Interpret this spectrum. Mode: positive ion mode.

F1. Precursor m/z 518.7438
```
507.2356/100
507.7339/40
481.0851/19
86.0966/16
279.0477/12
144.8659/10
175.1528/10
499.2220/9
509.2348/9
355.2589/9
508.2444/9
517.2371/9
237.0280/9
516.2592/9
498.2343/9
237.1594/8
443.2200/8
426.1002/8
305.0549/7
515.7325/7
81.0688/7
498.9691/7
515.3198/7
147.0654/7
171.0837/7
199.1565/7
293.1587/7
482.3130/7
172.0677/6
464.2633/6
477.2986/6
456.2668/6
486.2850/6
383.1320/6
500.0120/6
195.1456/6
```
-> Fragments with one fitting formula: 86.0966 C5H12N+. Often a marker: 86.0966 (leucine or isoleucine immonium); isomers are possible. Retention time: 4.9 min.

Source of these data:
Sample origin: Mus musculus
MS platform: maXis
Study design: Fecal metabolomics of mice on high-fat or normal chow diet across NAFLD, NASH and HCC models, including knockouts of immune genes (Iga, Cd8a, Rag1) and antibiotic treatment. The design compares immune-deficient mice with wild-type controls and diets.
This injection: health: NASH, HCC; extract: ethanol-water (9:1); antibiotics: none; time: 6 months; strain: C57Bl/6; treatment: normal chow diet; method: reverse phase C18, ESI positive, maXis Impact HD; material: feces
Title: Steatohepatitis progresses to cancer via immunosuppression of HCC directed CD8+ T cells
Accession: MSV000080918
